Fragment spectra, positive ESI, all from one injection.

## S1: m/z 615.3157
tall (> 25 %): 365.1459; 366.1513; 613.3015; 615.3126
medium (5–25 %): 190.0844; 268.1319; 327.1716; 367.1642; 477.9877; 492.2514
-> Ion C33H44N4NaO6+, likely [M+Na]+ of C33H44N4O6; structure open. Class: Tetrapyrroles and derivatives. This ion alone may not settle the call. Confidence 0.81. Observed at 3.8 min.

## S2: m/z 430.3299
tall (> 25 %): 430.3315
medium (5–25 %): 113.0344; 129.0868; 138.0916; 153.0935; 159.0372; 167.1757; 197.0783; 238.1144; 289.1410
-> Best ion formula, uncertain: C27H44NO3+. A better scan would help confirm this. Observed at 3.8 min.

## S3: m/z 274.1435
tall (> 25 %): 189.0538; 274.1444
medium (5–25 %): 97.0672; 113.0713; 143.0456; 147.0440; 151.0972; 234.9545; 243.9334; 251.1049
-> Assigned ions: 189.0538 C11H9O3+, 147.0440 C9H7O2+. Best ion formula, uncertain: C16H20NO3+. Observed at 3.8 min.

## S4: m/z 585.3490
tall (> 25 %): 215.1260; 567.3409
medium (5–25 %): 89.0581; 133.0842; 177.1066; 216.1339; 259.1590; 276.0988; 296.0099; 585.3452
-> Best ion formula, uncertain: C27H53O13+. A better scan would help confirm this. Observed at 3.8 min.

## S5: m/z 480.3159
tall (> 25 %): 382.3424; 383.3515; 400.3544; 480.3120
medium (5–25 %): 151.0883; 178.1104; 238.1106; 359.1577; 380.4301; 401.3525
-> Best ion formula, uncertain: C27H46NO4S+. A better scan would help confirm this. Observed at 3.8 min.

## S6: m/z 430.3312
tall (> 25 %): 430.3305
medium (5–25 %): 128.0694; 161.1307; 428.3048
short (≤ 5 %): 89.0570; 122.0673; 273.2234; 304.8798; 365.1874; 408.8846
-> Best ion formula, uncertain: C27H44NO3+. Observed at 3.9 min.

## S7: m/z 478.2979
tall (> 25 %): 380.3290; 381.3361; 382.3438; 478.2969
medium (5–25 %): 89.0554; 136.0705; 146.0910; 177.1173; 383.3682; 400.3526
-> Assigned ions: 382.3438 C27H44N+, 380.3290 C27H42N+. Best ion formula, uncertain: C27H44NO4S+. Confidence 0.59. Observed at 3.9 min.

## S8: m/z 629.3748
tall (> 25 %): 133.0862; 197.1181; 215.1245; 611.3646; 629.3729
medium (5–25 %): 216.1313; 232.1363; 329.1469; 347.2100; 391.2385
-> Losses from the precursor: H2O to 611.3646. Best ion formula, uncertain: C29H57O14+. A better scan would help confirm this. Observed at 3.9 min.

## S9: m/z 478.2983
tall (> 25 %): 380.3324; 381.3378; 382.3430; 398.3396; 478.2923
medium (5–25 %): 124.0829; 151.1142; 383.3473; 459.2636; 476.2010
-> Losses from the precursor: SO3 to 398.3396. Observed at 3.9 min.

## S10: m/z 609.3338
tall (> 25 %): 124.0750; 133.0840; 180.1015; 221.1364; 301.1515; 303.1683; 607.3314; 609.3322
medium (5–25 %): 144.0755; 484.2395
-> Fragments with one fitting formula: 144.0755 C5H10N3O2+. Observed at 3.9 min.

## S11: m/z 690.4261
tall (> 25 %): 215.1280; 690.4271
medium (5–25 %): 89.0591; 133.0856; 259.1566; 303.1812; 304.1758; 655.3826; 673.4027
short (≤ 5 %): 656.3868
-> Ion C31H64NO15+, likely [M+NH4]+ of C31H60O15; structure open. A better scan would help confirm this. Confidence 0.80. Observed at 3.9 min.
Ranked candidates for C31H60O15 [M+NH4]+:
  O=C(O)CCCCCCCC(=O)OCCOCCOCCOCCOCCOCCOCCOCCOCCOCCOCCO (in silico) (0.14)
  something else (0.86)

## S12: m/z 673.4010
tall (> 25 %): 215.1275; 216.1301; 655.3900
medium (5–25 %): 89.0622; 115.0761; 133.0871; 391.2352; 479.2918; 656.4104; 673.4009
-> Losses from the precursor: H2O to 655.3900. Best ion formula, uncertain: C31H61O15+. A better scan would help confirm this. Confidence 0.80. Observed at 3.9 min.

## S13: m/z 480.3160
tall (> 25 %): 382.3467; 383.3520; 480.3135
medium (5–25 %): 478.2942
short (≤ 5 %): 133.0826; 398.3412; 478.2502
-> Ion C27H46NO4S+, likely [M+H]+ of C27H45NO4S; structure open. A better scan would help confirm this. Confidence 0.70. Observed at 3.9 min.

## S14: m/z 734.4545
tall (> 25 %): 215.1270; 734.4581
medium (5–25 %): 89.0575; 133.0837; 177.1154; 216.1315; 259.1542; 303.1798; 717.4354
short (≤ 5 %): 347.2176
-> Not annotated. Observed at 3.9 min.

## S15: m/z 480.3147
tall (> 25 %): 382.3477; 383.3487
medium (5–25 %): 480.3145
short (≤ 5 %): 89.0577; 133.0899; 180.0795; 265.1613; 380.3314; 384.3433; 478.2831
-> Ion C27H46NO4S+, likely [M+H]+ of C27H45NO4S; structure open. Class: Steroids and steroid derivatives. A better scan would help confirm this. Confidence 0.72. Observed at 3.9 min.

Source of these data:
Sample origin: Homo sapiens
MS platform: maXis
Study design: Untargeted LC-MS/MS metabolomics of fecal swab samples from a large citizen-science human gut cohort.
This injection: clinical group: unhealthy (not otherwise specified); extract: 90% ethanol, resuspended in 50% methanol; material: feces
Title: AmericanGut3K dataset
Keywords: Fecal
